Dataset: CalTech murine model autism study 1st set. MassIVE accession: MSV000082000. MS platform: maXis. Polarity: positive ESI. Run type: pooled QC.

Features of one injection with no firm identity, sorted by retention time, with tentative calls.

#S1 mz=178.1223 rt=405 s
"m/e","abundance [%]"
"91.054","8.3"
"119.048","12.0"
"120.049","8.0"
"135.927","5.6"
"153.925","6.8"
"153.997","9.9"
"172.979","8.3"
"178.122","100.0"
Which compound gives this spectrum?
Composition C11H16NO+; not identified further.

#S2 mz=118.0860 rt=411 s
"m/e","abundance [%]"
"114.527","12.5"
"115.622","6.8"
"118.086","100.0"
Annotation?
Best ion formula, uncertain: C5H12NO2+. A better scan would help confirm this.

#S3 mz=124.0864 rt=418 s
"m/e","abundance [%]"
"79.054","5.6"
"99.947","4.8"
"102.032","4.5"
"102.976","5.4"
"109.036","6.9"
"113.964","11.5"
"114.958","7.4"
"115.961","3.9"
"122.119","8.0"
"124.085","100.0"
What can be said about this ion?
Best ion formula, uncertain: C6H10N3+.

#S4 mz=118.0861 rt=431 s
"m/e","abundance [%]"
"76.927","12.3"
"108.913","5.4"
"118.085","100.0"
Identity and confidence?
Best ion formula, uncertain: C5H12NO2+. A better scan would help confirm this.

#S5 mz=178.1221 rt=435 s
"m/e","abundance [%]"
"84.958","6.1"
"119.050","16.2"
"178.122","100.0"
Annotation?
Best ion formula, uncertain: C11H16NO+. A better scan would help confirm this.

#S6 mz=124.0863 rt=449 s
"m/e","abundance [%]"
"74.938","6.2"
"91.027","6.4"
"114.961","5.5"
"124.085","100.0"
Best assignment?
Best ion formula, uncertain: C6H10N3+. A better scan would help confirm this.

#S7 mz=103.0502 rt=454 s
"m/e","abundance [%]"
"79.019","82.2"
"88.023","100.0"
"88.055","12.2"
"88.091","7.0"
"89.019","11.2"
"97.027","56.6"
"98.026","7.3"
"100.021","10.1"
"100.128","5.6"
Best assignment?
Best ion formula, uncertain: C3H7N2O2+. Some main peaks are unassigned, so the spectrum may be mixed.

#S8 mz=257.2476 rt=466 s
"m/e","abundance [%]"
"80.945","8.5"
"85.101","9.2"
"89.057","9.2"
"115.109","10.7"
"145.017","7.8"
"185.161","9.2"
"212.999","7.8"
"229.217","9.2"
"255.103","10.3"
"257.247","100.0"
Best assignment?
Best ion formula, uncertain: C16H33O2+.

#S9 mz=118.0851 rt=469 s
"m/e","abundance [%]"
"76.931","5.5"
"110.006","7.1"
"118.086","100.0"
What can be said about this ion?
Best ion formula, uncertain: C5H12NO2+. A better scan would help confirm this.

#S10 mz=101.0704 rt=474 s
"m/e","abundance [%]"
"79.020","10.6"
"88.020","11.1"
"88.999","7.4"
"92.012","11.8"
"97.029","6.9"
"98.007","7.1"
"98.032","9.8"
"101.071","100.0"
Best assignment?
Best ion formula, uncertain: C4H9N2O+. A better scan would help confirm this.

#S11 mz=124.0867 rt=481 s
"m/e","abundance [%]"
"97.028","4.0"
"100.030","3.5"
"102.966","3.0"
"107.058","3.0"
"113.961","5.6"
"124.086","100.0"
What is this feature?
C6H10N3+; most likely C6H9N3 as [M+H]+. No structure assigned.

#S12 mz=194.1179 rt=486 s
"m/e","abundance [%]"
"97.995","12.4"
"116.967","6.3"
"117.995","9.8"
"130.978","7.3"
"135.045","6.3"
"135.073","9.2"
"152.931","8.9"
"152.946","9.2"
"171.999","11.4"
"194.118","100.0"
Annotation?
Composition C11H16NO2+; not identified further. A better scan would help confirm this.

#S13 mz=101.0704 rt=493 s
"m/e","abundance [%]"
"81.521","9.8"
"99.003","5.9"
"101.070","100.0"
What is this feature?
Best ion formula, uncertain: C4H9N2O+. A better scan would help confirm this.

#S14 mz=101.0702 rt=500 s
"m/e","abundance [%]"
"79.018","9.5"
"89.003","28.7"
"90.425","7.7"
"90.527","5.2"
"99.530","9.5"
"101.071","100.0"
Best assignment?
Best ion formula, uncertain: C4H9N2O+. A better scan would help confirm this.

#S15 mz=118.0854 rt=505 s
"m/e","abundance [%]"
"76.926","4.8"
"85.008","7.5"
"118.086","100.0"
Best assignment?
Best ion formula, uncertain: C5H12NO2+. A better scan would help confirm this.

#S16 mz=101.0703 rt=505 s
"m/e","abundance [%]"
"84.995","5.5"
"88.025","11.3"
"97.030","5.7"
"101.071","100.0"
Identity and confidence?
Best ion formula, uncertain: C4H9N2O+. A better scan would help confirm this.

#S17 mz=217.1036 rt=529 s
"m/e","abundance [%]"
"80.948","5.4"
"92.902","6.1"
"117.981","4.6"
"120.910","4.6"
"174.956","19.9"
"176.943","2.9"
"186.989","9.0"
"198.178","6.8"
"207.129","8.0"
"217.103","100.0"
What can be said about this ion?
Likely inorganic or metal-containing ion. A better scan would help confirm this. Confidence 0.51.

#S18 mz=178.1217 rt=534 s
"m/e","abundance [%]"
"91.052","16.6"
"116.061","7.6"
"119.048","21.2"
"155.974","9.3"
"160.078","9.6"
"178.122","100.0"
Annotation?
Composition C11H16NO+; not identified further.

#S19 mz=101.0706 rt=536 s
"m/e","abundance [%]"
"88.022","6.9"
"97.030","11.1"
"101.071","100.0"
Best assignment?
C4H9N2O+; most likely C4H8N2O as [M+H]+. No structure assigned.

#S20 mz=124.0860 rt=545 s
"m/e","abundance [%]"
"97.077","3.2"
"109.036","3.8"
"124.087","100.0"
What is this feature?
Best ion formula, uncertain: C6H10N3+. A better scan would help confirm this.

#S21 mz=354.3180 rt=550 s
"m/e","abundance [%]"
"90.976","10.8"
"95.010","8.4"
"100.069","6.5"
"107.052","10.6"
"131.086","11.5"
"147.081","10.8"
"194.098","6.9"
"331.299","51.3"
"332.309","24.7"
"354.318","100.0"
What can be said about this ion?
No formula scored well. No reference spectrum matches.

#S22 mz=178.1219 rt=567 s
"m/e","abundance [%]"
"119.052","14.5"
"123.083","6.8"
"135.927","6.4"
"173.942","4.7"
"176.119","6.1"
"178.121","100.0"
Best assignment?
Best ion formula, uncertain: C11H16NO+.

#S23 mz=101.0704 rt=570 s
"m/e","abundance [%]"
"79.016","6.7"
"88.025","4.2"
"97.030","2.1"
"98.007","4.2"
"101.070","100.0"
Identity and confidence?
Best ion formula, uncertain: C4H9N2O+. A better scan would help confirm this.

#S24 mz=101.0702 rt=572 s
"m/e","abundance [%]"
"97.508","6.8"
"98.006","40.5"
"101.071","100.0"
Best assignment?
Best ion formula, uncertain: C4H9N2O+. A better scan would help confirm this.

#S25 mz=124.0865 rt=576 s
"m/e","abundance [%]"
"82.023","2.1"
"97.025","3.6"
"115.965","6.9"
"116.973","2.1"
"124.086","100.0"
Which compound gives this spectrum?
Best ion formula, uncertain: C6H10N3+.

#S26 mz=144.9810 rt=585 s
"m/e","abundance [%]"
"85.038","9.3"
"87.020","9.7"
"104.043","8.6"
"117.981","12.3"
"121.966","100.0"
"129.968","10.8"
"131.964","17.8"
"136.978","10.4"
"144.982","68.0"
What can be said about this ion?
Best ion formula, uncertain: C2H7ClO3P+. A better scan would help confirm this. Some main peaks are unassigned, so the spectrum may be mixed.

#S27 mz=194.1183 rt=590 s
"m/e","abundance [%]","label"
"133.928","9.4",""
"135.044","43.8","C8H7O2+"
"135.093","10.7",""
"194.118","100.0","C11H16NO2+ precursor"
Annotation?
Best ion formula, uncertain: C11H16NO2+. Confidence 0.64.

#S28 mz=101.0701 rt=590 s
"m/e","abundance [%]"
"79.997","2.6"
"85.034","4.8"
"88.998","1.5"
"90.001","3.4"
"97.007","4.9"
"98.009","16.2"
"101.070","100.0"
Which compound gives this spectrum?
Composition C4H9N2O+; not identified further. A better scan would help confirm this.

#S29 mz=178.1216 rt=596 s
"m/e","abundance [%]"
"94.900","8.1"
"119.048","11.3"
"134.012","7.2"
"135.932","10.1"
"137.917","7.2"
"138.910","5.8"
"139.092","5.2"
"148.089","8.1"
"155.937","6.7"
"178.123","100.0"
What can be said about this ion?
Composition C11H16NO+; not identified further. A better scan would help confirm this.

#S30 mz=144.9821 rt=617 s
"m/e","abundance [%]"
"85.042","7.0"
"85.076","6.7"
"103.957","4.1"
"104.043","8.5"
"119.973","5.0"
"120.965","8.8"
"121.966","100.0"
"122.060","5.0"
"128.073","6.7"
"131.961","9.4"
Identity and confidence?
Likely inorganic or metal-containing ion. Confidence 0.80.
